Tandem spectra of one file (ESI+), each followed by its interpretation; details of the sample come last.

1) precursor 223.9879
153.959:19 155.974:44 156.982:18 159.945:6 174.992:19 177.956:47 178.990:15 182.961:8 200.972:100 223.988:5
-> Reads as inorganic or metal-containing ion. Observed at 842 s.

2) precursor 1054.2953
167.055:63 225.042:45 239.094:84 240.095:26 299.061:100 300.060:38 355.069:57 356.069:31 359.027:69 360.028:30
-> Reads as siloxane background ion. Observed at 796 s.

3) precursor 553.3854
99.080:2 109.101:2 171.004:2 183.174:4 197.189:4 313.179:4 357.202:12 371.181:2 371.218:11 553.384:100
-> Fragments with one fitting formula: 109.101 C8H13+, 99.080 C6H11O+. Ranked ion formulas (unconfirmed): C33H54NaO5+ (score 0.19, explains 100%). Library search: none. Observed at 785 s.

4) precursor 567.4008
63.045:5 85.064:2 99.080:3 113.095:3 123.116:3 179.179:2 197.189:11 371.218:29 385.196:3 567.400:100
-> Best ion formula, uncertain: C34H56NaO5+. Observed at 806 s.
Peaks:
567.400 C34H56NaO5+ precursor
385.196 C21H30NaO5+ (loss of C13H26)
371.218 C21H32NaO4+ (loss of C13H24O)
197.189 C13H25O+
179.179 C13H23+
123.116 C9H15+
113.095 C7H13O+
99.080 C6H11O+
85.064 C5H9O+
63.045 C2H7O2+

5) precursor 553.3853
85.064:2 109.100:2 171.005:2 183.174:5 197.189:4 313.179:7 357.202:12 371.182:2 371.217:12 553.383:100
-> Fragments with one fitting formula: 109.100 C8H13+, 85.064 C5H9O+. Ranked ion formulas (unconfirmed): C33H54NaO5+ (score 0.10, explains 96%). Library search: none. Observed at 783 s.

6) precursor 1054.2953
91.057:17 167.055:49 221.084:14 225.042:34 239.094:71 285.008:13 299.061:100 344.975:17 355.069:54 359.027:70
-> Reads as siloxane background ion. Observed at 771 s.

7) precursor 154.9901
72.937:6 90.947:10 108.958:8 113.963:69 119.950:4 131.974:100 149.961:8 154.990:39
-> Reads as inorganic or metal-containing ion. Observed at 838 s.

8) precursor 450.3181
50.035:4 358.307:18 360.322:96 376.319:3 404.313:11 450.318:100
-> Losses from the precursor: CH2O2 to 404.313. Ranked ion formulas (unconfirmed): C24H45NNaO5+ (score 0.12, explains 62%). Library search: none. Observed at 833 s.

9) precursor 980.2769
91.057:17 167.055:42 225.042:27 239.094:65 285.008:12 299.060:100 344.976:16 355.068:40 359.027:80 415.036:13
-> Reads as siloxane background ion. Observed at 811 s.

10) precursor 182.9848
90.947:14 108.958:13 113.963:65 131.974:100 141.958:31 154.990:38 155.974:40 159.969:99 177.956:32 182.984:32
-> Reads as inorganic or metal-containing ion. Observed at 843 s.

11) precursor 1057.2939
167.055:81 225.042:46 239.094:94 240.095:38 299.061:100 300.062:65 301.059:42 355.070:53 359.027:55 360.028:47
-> Reads as siloxane background ion. Observed at 816 s.

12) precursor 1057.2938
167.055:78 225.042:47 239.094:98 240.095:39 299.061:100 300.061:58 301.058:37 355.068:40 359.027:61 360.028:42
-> Reads as siloxane background ion. Observed at 803 s.

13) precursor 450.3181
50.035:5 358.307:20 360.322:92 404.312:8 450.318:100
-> Ranked ion formulas (unconfirmed): C24H45NNaO5+ (score 0.11, explains 57%). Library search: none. Observed at 818 s.

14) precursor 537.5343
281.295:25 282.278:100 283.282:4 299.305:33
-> Tentatively N-[2-(hexadecanoylamino)ethyl]hexadecanamide, CCCCCCCCCCCCCCCC(=O)NCCNC(=O)CCCCCCCCCCCCCCC or a related isomer (C34H68N2O2, [M+H]+). Likely class: Fatty Acyls. Observed at 781 s.
Candidates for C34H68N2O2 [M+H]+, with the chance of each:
0.68 N-[2-(hexadecanoylamino)ethyl]hexadecanamide, CCCCCCCCCCCCCCCC(=O)NCCNC(=O)CCCCCCCCCCCCCCC
0.32 something else
Peaks:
299.305 C18H39N2O+
282.278 C18H36NO+
281.295 C18H37N2+

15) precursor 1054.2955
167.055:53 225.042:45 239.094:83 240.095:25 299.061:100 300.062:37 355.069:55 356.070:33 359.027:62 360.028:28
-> Reads as siloxane background ion. Observed at 810 s.

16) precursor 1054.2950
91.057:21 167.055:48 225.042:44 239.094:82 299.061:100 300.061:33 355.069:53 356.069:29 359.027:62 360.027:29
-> Reads as siloxane background ion. Observed at 823 s.

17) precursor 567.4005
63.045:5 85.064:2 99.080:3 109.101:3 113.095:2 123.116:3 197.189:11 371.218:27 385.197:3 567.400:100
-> Best ion formula, uncertain: C34H56NaO5+. Observed at 804 s.
Peaks:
567.400 C34H56NaO5+ precursor
385.197 C21H30NaO5+ (loss of C13H26)
371.218 C21H32NaO4+ (loss of C13H24O)
197.189 C13H25O+
123.116 C9H15+
113.095 C7H13O+
109.101 C8H13+
99.080 C6H11O+
85.064 C5H9O+
63.045 C2H7O2+

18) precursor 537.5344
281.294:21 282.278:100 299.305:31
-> Likely N-[2-(hexadecanoylamino)ethyl]hexadecanamide, CCCCCCCCCCCCCCCC(=O)NCCNC(=O)CCCCCCCCCCCCCCC or a close isomer (C34H68N2O2, [M+H]+). Likely class: Fatty Acyls. Observed at 807 s.
Candidates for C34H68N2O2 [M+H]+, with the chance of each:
0.73 N-[2-(hexadecanoylamino)ethyl]hexadecanamide, CCCCCCCCCCCCCCCC(=O)NCCNC(=O)CCCCCCCCCCCCCCC
0.04 2-hexyl-N-[2-(2-hexyldecanoylamino)ethyl]decanamide, CCCCCCCCC(CCCCCC)C(=O)NCCNC(=O)C(CCCCCC)CCCCCCCC
0.23 something else
Peaks:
299.305 C18H39N2O+
282.278 C18H36NO+
281.294 C18H37N2+

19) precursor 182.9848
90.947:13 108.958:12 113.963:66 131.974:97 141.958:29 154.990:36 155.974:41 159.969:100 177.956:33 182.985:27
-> Reads as inorganic or metal-containing ion. Observed at 840 s.

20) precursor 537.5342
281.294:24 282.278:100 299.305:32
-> Likely N-[2-(hexadecanoylamino)ethyl]hexadecanamide, CCCCCCCCCCCCCCCC(=O)NCCNC(=O)CCCCCCCCCCCCCCC or a close isomer (C34H68N2O2, [M+H]+). Likely class: Fatty Acyls. Observed at 779 s.
Candidates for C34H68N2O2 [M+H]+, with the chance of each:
0.73 N-[2-(hexadecanoylamino)ethyl]hexadecanamide, CCCCCCCCCCCCCCCC(=O)NCCNC(=O)CCCCCCCCCCCCCCC
0.04 2-hexyl-N-[2-(2-hexyldecanoylamino)ethyl]decanamide, CCCCCCCCC(CCCCCC)C(=O)NCCNC(=O)C(CCCCCC)CCCCCCCC
0.23 something else
Peaks:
299.305 C18H39N2O+
282.278 C18H36NO+
281.294 C18H37N2+

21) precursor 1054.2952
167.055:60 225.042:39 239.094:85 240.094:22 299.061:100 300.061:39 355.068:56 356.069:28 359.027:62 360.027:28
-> Reads as siloxane background ion. Observed at 821 s.

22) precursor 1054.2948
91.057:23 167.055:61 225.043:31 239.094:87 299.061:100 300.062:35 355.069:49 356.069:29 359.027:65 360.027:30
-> Reads as siloxane background ion. Observed at 783 s.

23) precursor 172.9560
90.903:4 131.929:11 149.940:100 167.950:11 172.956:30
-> Reads as inorganic or metal-containing ion. Observed at 843 s.

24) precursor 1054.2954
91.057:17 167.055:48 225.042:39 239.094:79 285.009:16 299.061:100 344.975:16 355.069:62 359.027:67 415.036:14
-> Reads as siloxane background ion. Observed at 808 s.

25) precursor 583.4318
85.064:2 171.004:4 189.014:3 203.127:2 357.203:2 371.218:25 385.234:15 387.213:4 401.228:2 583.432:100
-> Ion C35H60NaO5+, likely [M+Na]+ of C35H60O5; structure open. Likely class: Benzene and substituted derivatives. Observed at 789 s.
Peaks:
583.432 C35H60NaO5+ precursor
401.228 C22H34NaO5+ (loss of C13H26)
387.213 C21H32NaO5+ (loss of C14H28)
385.234 C22H34NaO4+ (loss of C13H26O)
371.218 C21H32NaO4+
357.203 C20H30NaO4+
203.127 C10H19O4+
189.014 C8H6NaO4+
85.064 C5H9O+

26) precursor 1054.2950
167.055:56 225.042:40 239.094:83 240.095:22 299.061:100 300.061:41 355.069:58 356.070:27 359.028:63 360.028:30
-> Reads as siloxane background ion. Observed at 834 s.

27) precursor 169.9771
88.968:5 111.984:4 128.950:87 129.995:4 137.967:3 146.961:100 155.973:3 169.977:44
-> Reads as inorganic or metal-containing ion. Observed at 840 s.

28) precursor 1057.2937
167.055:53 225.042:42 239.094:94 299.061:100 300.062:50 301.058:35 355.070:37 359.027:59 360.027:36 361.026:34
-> Reads as siloxane background ion. Observed at 827 s.

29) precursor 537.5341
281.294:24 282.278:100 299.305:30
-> Likely N-[2-(hexadecanoylamino)ethyl]hexadecanamide, CCCCCCCCCCCCCCCC(=O)NCCNC(=O)CCCCCCCCCCCCCCC or a close isomer (C34H68N2O2, [M+H]+). Likely class: Fatty Acyls. Observed at 805 s.
Candidates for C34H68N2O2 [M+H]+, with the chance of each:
0.73 N-[2-(hexadecanoylamino)ethyl]hexadecanamide, CCCCCCCCCCCCCCCC(=O)NCCNC(=O)CCCCCCCCCCCCCCC
0.04 2-hexyl-N-[2-(2-hexyldecanoylamino)ethyl]decanamide, CCCCCCCCC(CCCCCC)C(=O)NCCNC(=O)C(CCCCCC)CCCCCCCC
0.23 something else
Peaks:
299.305 C18H39N2O+
282.278 C18H36NO+
281.294 C18H37N2+

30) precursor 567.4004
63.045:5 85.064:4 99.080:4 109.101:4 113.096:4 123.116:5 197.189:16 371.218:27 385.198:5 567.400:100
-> Best ion formula, uncertain: C34H56NaO5+. Observed at 794 s.
Peaks:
567.400 C34H56NaO5+ precursor
385.198 C21H30NaO5+ (loss of C13H26)
371.218 C21H32NaO4+ (loss of C13H24O)
197.189 C13H25O+
123.116 C9H15+
113.096 C7H13O+
109.101 C8H13+
99.080 C6H11O+
85.064 C5H9O+
63.045 C2H7O2+

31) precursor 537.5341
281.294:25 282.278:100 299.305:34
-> Likely N-[2-(hexadecanoylamino)ethyl]hexadecanamide, CCCCCCCCCCCCCCCC(=O)NCCNC(=O)CCCCCCCCCCCCCCC or a close isomer (C34H68N2O2, [M+H]+). Likely class: Fatty Acyls. Observed at 793 s.
Candidates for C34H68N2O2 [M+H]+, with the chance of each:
0.73 N-[2-(hexadecanoylamino)ethyl]hexadecanamide, CCCCCCCCCCCCCCCC(=O)NCCNC(=O)CCCCCCCCCCCCCCC
0.04 2-hexyl-N-[2-(2-hexyldecanoylamino)ethyl]decanamide, CCCCCCCCC(CCCCCC)C(=O)NCCNC(=O)C(CCCCCC)CCCCCCCC
0.23 something else
Peaks:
299.305 C18H39N2O+
282.278 C18H36NO+
281.294 C18H37N2+

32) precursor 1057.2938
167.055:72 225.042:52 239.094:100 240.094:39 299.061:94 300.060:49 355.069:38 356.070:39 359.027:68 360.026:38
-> Reads as siloxane background ion. Observed at 830 s.

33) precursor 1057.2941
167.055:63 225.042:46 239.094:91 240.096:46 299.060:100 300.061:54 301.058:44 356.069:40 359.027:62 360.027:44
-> Reads as siloxane background ion. Observed at 790 s.

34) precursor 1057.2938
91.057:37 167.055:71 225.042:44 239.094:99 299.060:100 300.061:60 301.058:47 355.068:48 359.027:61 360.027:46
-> Reads as siloxane background ion. Observed at 801 s.

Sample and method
Source given for the study: environmental samples
Mass spectrometer: Q Exactive
Study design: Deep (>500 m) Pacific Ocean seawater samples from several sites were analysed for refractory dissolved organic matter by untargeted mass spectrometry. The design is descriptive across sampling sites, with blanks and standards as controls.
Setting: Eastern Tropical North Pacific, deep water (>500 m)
Material: deep seawater dissolved organic matter
Study: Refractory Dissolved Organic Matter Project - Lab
Tags: dissolved organic matter
